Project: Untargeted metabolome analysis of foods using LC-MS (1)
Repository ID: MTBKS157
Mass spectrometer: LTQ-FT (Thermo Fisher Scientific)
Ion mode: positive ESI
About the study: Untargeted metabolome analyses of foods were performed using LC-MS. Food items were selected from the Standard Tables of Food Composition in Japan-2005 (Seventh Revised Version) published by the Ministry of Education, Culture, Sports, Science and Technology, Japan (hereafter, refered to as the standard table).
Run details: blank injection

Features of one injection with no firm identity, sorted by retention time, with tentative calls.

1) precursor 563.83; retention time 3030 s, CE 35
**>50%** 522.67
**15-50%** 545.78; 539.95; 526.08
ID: Likely inorganic or metal-containing ion. Estimated probability 0.65. The spectrum may be mixed.

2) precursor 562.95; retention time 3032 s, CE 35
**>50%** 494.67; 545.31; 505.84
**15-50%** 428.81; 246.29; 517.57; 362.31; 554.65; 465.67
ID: Likely inorganic or metal-containing ion. Estimated probability 0.65.

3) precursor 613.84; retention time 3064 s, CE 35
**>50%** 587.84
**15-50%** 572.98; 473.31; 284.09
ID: Likely inorganic or metal-containing ion. Estimated probability 0.65.

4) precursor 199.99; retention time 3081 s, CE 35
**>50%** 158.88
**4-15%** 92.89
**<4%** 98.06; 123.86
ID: Likely inorganic or metal-containing ion. Estimated probability 0.65.

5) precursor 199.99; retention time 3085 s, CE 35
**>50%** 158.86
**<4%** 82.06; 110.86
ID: Likely inorganic or metal-containing ion. Estimated probability 0.65.

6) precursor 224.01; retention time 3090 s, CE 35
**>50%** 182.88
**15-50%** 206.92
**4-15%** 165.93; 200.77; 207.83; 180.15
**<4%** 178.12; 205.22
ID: Likely inorganic or metal-containing ion. Estimated probability 0.65.

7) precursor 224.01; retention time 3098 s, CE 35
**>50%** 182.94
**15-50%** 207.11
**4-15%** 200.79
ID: Likely inorganic or metal-containing ion. Estimated probability 0.80.

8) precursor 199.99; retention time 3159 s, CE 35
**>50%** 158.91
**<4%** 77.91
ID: Likely inorganic or metal-containing ion. Estimated probability 0.65. The spectrum may be mixed.

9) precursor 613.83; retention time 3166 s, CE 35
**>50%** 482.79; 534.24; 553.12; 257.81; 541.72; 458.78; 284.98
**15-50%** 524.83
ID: Likely inorganic or metal-containing ion. Estimated probability 0.65. The spectrum may be mixed.

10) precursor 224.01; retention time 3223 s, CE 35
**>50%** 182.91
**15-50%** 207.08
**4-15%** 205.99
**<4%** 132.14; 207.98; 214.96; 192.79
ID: Likely inorganic or metal-containing ion. Estimated probability 0.65.

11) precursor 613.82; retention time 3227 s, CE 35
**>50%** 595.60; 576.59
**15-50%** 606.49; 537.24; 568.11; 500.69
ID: Likely inorganic or metal-containing ion. Estimated probability 0.65. The spectrum may be mixed.

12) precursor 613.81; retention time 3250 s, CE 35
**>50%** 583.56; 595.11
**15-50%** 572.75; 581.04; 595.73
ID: Likely inorganic or metal-containing ion. Estimated probability 0.65. The spectrum may be mixed.

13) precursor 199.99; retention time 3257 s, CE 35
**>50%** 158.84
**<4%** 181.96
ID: Likely inorganic or metal-containing ion. Estimated probability 0.65. The spectrum may be mixed.

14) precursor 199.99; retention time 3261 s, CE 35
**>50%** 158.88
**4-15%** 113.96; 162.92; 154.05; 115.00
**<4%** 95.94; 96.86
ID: Likely inorganic or metal-containing ion. Estimated probability 0.65. The spectrum may be mixed.

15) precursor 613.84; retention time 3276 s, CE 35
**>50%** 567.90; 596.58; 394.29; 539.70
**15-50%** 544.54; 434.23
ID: Likely inorganic or metal-containing ion. Estimated probability 0.65. The spectrum may be mixed.

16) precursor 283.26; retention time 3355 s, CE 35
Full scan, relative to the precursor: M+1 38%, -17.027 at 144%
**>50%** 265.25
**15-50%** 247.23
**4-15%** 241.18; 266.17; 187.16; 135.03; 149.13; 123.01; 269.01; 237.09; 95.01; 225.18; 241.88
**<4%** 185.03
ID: Best ion formula, uncertain: C18H35O2+. Estimated probability 0.66.

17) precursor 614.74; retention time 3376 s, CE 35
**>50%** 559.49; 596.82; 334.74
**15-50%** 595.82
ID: Likely inorganic or metal-containing ion. Estimated probability 0.65.

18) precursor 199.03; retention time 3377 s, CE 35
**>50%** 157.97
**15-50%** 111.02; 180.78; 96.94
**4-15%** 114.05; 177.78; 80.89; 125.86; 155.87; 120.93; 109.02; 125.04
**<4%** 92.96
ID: Likely inorganic or metal-containing ion. Estimated probability 0.65. The spectrum may be mixed.

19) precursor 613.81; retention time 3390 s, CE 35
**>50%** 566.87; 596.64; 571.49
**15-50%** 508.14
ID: Likely inorganic or metal-containing ion. Estimated probability 0.65.

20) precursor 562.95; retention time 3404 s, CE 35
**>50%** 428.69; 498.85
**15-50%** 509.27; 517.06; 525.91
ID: Likely inorganic or metal-containing ion. Estimated probability 0.65.

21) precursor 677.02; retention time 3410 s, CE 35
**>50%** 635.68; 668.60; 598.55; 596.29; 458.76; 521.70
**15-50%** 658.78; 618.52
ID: Likely inorganic or metal-containing ion. Estimated probability 0.65.

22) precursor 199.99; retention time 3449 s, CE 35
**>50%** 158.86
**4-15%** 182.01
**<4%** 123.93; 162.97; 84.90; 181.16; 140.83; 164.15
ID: Likely inorganic or metal-containing ion. Estimated probability 0.65.

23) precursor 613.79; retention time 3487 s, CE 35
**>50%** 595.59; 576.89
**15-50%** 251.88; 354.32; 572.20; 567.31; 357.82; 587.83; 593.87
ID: Likely inorganic or metal-containing ion. Estimated probability 0.65.

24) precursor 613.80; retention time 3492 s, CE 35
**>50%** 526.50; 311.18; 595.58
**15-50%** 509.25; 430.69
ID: Likely inorganic or metal-containing ion. Estimated probability 0.65. The spectrum may be mixed.

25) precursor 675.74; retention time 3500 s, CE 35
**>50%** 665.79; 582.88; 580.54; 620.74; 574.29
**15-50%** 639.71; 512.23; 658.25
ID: Likely inorganic or metal-containing ion. Estimated probability 0.65.

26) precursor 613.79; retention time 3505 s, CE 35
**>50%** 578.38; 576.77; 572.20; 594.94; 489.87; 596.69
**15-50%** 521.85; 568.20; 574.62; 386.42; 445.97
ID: Likely inorganic or metal-containing ion. Estimated probability 0.65. The spectrum may be mixed.

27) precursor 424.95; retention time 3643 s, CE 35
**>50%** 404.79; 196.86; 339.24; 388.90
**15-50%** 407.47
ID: Likely inorganic or metal-containing ion. Estimated probability 0.65. The spectrum may be mixed.

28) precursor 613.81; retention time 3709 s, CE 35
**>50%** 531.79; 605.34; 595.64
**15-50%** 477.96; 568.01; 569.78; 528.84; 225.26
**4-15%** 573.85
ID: Likely inorganic or metal-containing ion. Estimated probability 0.65. The spectrum may be mixed.

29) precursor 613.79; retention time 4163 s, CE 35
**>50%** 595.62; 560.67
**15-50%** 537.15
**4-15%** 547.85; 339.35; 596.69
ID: Likely inorganic or metal-containing ion. Estimated probability 0.65. The spectrum may be mixed.
